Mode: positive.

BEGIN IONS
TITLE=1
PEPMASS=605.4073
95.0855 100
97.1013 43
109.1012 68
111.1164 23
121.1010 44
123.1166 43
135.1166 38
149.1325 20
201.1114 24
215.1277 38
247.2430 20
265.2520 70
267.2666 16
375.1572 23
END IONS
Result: Small ions: 149.1325 C11H17+, 135.1166 C10H15+, 123.1166 C9H15+, 121.1010 C9H13+, 111.1164 C8H15+, 109.1012 C8H13+, 97.1013 C7H13+, 95.0855 C7H11+. No confident formula. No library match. RT 898 s.

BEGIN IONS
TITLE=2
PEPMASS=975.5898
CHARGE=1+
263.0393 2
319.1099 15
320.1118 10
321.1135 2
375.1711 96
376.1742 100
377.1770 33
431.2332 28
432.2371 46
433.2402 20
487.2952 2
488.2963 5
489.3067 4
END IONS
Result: Ion formula probably C58H87O8P2+. What was isolated is the M+2 isotope of that ion. RT 864 s.

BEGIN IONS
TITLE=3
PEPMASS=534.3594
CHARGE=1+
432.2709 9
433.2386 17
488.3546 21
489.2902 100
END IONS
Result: Losses from the precursor: CH2O2 to 488.3546. Formula candidates: C31H52NO4S+ (score 0.41, explains 90%); C25H53NNaO9+ (score 0.41, explains 90%). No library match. RT 905 s.

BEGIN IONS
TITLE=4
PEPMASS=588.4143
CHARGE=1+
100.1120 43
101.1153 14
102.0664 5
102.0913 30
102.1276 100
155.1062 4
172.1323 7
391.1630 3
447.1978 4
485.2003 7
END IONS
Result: Small ions: 102.1276 C6H16N+, 102.0913 C5H12NO+, 100.1120 C6H14N+. Formula candidates: C37H54N3O3+ (score 0.37, explains 67%). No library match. RT 880 s.

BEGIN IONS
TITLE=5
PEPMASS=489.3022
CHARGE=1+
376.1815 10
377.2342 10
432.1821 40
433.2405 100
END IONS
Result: Ion formula probably C29H44O4P+. What was isolated is the M+2 isotope of that ion. RT 794 s.

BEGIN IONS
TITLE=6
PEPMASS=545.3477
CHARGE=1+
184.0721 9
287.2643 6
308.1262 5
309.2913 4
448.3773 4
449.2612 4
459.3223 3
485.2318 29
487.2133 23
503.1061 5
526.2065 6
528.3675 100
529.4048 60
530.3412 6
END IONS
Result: Ion formula probably C31H50N2O4P+. Another ion of the same compound would help confirm this. Much of the strong signal is not assigned to this ion. RT 917 s.

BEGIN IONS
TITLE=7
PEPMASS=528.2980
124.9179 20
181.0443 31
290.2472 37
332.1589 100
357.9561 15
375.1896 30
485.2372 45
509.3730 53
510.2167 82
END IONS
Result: Ion formula probably C27H45NO7P+. What was isolated is the M+2 isotope of that ion. RT 870 s.

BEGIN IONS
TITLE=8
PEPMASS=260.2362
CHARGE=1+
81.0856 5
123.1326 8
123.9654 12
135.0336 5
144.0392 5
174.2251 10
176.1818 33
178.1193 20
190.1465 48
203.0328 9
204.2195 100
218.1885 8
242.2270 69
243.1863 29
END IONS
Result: Composition C18H30N+; not identified further. A better scan would help confirm this. Much of the strong signal is not assigned to this ion. RT 880 s.

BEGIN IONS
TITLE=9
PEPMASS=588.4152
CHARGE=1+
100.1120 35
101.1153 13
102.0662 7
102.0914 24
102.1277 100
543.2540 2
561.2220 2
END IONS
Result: Small ions: 102.1277 C6H16N+, 102.0914 C5H12NO+, 102.0662 C3H8N3O+, 100.1120 C6H14N+. No confident formula. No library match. RT 806 s.

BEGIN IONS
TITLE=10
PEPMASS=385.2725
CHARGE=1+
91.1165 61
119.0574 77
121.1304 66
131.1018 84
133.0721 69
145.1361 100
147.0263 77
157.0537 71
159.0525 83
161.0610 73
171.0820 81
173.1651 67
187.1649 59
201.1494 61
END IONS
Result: Composition C25H37O3+; not identified further. A better scan would help confirm this. Much of the strong signal is not assigned to this ion. RT 871 s.

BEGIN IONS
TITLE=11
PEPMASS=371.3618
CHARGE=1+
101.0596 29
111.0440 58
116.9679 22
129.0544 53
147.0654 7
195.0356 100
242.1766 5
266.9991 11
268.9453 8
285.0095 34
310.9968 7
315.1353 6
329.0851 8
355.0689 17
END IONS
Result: Ion formula probably C22H47N2O2+. A better scan would help confirm this. Much of the strong signal is not assigned to this ion. RT 774 s.

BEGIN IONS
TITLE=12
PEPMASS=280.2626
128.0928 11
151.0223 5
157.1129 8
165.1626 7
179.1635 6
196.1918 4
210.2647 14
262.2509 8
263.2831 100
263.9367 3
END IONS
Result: Composition C18H34NO+; not identified further. A better scan would help confirm this. Much of the strong signal is not assigned to this ion. RT 900 s.

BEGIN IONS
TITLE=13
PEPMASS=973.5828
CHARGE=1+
263.0460 7 C13H12O4P+
319.1088 34 C17H20O4P+
375.1711 100 C21H28O4P+
431.2336 11
END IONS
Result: Ion formula probably C58H87O8P2+. RT 797 s.
Structure candidates for C29H43O4P [2M+H]+, most likely first: CC(C)(C)c1cc2c(c(C(C)(C)C)c1)OP(=O)(O)Oc1c(cc(C(C)(C)C)cc1C(C)(C)C)C2 0.30; none of these 0.70

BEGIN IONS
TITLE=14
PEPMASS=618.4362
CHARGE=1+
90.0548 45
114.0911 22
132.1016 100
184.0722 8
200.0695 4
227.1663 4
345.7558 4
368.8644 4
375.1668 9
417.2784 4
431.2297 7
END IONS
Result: Small ions: 114.0911 C6H12NO+, 90.0548 C3H8NO2+. Formula candidates: C36H60NO7+ (score 0.09, explains 85%). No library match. RT 848 s.

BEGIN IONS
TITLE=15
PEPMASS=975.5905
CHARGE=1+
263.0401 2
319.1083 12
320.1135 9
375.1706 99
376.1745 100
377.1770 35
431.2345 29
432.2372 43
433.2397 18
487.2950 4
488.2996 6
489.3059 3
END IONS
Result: Ion formula probably C58H87O8P2+. What was isolated is the M+2 isotope of that ion. RT 800 s.

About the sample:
Sample origin: Mus musculus
Mass spectrometer: LTQ Orbitrap Velos
Time: 1 days
Strain: C57BL/6J
Extract: MPLEx chloroform/methanol, lipid phase
Material: brain cortex
Treatment: mock (PBS)
Method: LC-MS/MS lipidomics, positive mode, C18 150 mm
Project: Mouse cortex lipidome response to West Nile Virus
